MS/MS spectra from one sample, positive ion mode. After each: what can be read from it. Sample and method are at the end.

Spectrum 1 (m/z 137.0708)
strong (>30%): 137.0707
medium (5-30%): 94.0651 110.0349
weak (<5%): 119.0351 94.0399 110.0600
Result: Composition C7H9N2O+; not identified further. The spectrum may be mixed. It comes off at 0.4 min. Collision energy 30.

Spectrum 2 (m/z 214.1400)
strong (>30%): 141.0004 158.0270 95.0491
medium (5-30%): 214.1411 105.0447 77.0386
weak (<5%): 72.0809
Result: Unassigned. The spectrum may be mixed. It comes off at 0.4 min. Collision energy 30.

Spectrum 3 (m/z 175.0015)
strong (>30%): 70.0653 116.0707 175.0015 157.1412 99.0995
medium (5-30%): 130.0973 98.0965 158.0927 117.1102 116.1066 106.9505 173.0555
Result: Ion formula probably C5H4KN4O+. This ion alone may not settle the call. It comes off at 0.4 min. Collision energy 30.

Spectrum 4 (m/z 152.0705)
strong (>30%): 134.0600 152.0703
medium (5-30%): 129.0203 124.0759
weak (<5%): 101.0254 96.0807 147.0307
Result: Composition C8H10NO2+; not identified further. Confidence 1.00. It comes off at 0.4 min. Collision energy 30.
Ranked candidates for C8H11NO3 [M+H-H2O]+: 0.30 pyridoxine, Cc1ncc(CO)c(CO)c1O; 0.70 none of these
Assigned peaks: 152.0703 C8H10NO2+ precursor; 134.0600 C8H8NO+ (loss of H2O); 124.0759 C7H10NO+ (loss of CO)

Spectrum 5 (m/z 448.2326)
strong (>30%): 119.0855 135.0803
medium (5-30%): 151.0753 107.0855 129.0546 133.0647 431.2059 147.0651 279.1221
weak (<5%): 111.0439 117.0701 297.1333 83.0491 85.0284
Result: C24H34NO7+; most likely C24H30O7 as [M+NH4]+. No structure assigned. Confidence 0.77. It comes off at 0.5 min. Collision energy 30.
Assigned peaks: 431.2059 C24H31O7+ (loss of NH3); 297.1333 C15H21O6+; 279.1221 C15H19O5+; 151.0753 C9H11O2+; 147.0651 C6H11O4+; 135.0803 C9H11O+; 133.0647 C9H9O+; 129.0546 C6H9O3+; 119.0855 C9H11+; 117.0701 C9H9+; 111.0439 C6H7O2+; 107.0855 C8H11+

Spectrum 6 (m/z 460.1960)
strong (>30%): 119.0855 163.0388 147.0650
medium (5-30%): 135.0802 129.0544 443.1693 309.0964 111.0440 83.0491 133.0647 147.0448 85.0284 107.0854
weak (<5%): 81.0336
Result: Ranked ion formulas (unconfirmed): C24H30NO8+ (96% of fragment height). The first would be C24H26O8 as [M+NH4]+. Assuming C24H30NO8+: peaks explained: 443.1693 C24H27O8+, 309.0964 C15H17O7+, 163.0388 C9H7O3+, 147.0650 C6H11O4+, 147.0448 C9H7O2+, 135.0802 C9H11O+, 133.0647 C9H9O+, 129.0544 C6H9O3+, 119.0855 C9H11+, 111.0440 C6H7O2+, 107.0854 C8H11+, 85.0284 C4H5O2+, 83.0491 C5H7O+, 81.0336 C5H5O+. Losses from the precursor: NH3 to 443.1693. It comes off at 0.5 min. Collision energy 30.

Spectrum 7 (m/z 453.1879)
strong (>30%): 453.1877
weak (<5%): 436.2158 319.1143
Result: Ion formula probably C24H30NaO7+. This ion alone may not settle the call. It comes off at 0.5 min. Collision energy 30.

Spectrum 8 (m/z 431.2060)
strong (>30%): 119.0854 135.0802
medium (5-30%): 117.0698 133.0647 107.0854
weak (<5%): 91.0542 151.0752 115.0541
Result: Ion formula probably C24H31O7+. Confidence 0.63. It comes off at 0.5 min. Collision energy 30.
Assigned peaks: 135.0802 C9H11O+; 133.0647 C9H9O+; 119.0854 C9H11+; 117.0698 C9H9+; 107.0854 C8H11+

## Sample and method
Organism: Homo sapiens
Instrument: Thermo Q Exactive HF hybrid Orbitrap
Time: 12 days
Material: iPSC-derived cardiomyocytes
Treatment: fatty acid supplementation
Method: reversed phase C18, positive mode
Genotype: HADHA mutant
Mass range: lowmz
Project: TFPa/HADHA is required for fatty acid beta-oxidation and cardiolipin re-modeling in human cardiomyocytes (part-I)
